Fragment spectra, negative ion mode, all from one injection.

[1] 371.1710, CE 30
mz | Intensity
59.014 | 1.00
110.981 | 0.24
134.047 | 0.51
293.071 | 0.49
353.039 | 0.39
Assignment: Best ion formula, uncertain: C18H27O8-. A better scan would help confirm this. Much of the strong signal is not assigned to this ion. The spectrum may be mixed. Observed at 44 s.

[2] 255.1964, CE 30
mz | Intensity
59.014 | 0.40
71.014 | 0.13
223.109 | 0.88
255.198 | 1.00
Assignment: Best ion formula, uncertain: C15H27O3-. The spectrum may be mixed. Observed at 44 s.

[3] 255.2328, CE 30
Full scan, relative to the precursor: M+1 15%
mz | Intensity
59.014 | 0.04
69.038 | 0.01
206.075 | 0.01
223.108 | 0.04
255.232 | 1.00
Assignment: Best ion formula, uncertain: C16H31O2-. Observed at 46 s.

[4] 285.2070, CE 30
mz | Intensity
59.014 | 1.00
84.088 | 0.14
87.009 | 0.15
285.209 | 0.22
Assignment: Likely formula C16H30O4 ([M-H]-, ion C16H29O4-). (p = 0.78) The spectrum may be mixed. Observed at 44 s.
Assigned peaks: 59.014: C2H3O2- | 87.009: C3H3O3- (loss of C13H26O) | 285.209: C16H29O4- precursor

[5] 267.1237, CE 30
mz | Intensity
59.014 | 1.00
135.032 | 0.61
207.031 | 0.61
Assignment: Best ion formula, uncertain: C14H19O5-. Another ion of the same compound would help confirm this. The spectrum may be mixed. Observed at 45 s.

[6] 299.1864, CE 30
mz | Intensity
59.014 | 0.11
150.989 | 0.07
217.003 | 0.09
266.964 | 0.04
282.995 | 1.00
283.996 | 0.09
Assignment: Best ion formula, uncertain: C16H27O5-. A better scan would help confirm this. The spectrum may be mixed. Observed at 44 s.

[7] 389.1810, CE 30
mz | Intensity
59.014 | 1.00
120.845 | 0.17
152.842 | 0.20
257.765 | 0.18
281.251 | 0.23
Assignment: The ion is C18H29O9-. A better scan would help confirm this. (p = 0.96) The spectrum may be mixed. Observed at 46 s.
Assigned peaks: 59.014: C2H3O2-

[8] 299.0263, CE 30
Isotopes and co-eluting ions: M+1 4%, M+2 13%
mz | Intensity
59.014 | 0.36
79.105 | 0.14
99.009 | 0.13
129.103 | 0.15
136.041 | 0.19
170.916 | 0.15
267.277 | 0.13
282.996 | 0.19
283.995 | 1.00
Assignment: No confident match or formula. Observed at 45 s.

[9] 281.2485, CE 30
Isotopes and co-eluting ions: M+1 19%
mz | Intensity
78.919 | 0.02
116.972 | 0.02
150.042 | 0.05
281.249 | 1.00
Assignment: Best ion formula, uncertain: C18H33O2-. A better scan would help confirm this. Observed at 46 s.

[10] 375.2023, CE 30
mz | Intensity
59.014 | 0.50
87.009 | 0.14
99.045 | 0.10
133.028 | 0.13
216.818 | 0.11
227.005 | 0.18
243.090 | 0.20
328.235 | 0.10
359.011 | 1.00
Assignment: The ion is C18H31O8-. A better scan would help confirm this. Much of the strong signal is not assigned to this ion. The spectrum may be mixed. Observed at 46 s.

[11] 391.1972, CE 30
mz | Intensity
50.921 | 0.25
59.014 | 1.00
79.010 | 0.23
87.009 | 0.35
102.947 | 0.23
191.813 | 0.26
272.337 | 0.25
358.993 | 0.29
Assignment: The ion is C18H31O9-. A better scan would help confirm this. Much of the strong signal is not assigned to this ion. The spectrum may be mixed. Observed at 46 s.

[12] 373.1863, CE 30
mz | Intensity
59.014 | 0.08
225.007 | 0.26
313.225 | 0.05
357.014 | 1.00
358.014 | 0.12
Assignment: Best ion formula, uncertain: C18H29O8-. A better scan would help confirm this. Much of the strong signal is not assigned to this ion. The spectrum may be mixed. Observed at 44 s.

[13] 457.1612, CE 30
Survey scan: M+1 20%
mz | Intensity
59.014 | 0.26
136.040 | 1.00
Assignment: Ranked ion formulas (unconfirmed): C23H25N2O8- (81% of fragment height). The first would be C23H26N2O8 as [M-H]-. Assuming C23H25N2O8-: peaks explained: 136.040 C7H6NO2-, 59.014 C2H3O2-. Observed at 44 s.

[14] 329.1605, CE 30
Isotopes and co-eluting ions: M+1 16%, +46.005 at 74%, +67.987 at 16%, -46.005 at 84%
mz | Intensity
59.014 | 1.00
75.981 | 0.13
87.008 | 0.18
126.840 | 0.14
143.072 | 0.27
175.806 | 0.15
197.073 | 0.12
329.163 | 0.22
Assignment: Best ion formula, uncertain: C16H25O7-. A better scan would help confirm this. (p = 0.79). Observed at 45 s.
Assigned peaks: 59.014: C2H3O2- | 87.008: C3H3O3- | 143.072: C7H11O3- (loss of C9H14O4) | 329.163: C16H25O7- precursor

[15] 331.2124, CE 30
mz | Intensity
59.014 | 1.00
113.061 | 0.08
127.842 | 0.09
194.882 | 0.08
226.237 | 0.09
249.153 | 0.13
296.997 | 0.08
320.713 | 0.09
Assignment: Best ion formula, uncertain: C17H31O6-. (p = 0.65) The spectrum may be mixed. Observed at 45 s.
Assigned peaks: 59.014: C2H3O2- | 113.061: C6H9O2-

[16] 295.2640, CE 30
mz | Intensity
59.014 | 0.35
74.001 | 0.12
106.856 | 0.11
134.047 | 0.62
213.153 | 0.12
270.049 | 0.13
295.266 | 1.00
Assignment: Best ion formula, uncertain: C19H35O2-. A better scan would help confirm this. The spectrum may be mixed. Observed at 46 s.

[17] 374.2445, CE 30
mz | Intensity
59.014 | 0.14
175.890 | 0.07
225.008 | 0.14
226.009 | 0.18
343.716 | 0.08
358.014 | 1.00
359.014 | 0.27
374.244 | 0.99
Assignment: Probably not a sample metabolite as such: magnesium adduct ion, MgC17H38N2O3S-. (p = 0.55) The spectrum may be mixed. Observed at 45 s.

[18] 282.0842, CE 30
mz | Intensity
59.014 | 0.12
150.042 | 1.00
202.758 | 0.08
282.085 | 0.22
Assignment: Likely formula C10H13N5O5 ([M-H]-, ion C10H12N5O5-). (p = 0.87) The spectrum may be mixed. Observed at 44 s.
Ranked candidates for C10H13N5O5 [M-H]-: 13% Guanosine, Nc1nc2c(ncn2C2OC(CO)C(O)C2O)c(=O)[nH]1 | 7% Crotonoside, Nc1nc(O)nc2c1ncn2C1OC(CO)C(O)C1O | 5% 9-pentofuranosyl-9H-purin-6-amine 1-oxide, N=c1c2ncn(C3OC(CO)C(O)C3O)c2ncn1O | 75% none of these
Assigned peaks: 59.014: C2H3O2- | 150.042: C5H4N5O- (loss of C5H8O4) | 282.085: C10H12N5O5- precursor

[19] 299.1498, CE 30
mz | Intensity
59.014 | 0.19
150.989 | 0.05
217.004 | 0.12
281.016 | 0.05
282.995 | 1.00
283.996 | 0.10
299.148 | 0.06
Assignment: The ion is C15H23O6-. Another ion of the same compound would help confirm this. The spectrum may be mixed. Observed at 45 s.

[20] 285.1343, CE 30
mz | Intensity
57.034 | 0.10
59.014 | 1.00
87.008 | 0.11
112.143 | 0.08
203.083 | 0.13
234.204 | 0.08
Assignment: Best ion formula, uncertain: C14H21O6-. (p = 0.65) The spectrum may be mixed. Observed at 46 s.
Assigned peaks: 57.034: C3H5O- | 59.014: C2H3O2- | 87.008: C3H3O3- (loss of C11H18O3)

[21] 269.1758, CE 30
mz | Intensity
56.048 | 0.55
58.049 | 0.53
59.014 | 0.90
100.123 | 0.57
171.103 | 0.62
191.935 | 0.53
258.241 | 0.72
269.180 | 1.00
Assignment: Best ion formula, uncertain: C15H25O4-. The spectrum may be mixed. Observed at 45 s.

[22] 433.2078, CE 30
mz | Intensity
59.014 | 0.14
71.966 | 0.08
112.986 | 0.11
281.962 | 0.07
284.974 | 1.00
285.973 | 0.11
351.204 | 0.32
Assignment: Best ion formula, uncertain: C20H33O10-. A better scan would help confirm this. Much of the strong signal is not assigned to this ion. The spectrum may be mixed. Observed at 46 s.

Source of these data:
Sample origin: Caenorhabditis elegans
Acquired on: Thermo Orbitrap ID-X Tribrid
Study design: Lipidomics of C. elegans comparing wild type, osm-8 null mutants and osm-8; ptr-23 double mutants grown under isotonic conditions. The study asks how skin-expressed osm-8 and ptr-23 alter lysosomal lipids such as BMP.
Material: whole worms (day 1 adults)
Genotype: wild type
Time: day 1 adult
Medium: NGM plates with OP50, 51 mM NaCl
Method: negative mode lipidomics, C18
Study: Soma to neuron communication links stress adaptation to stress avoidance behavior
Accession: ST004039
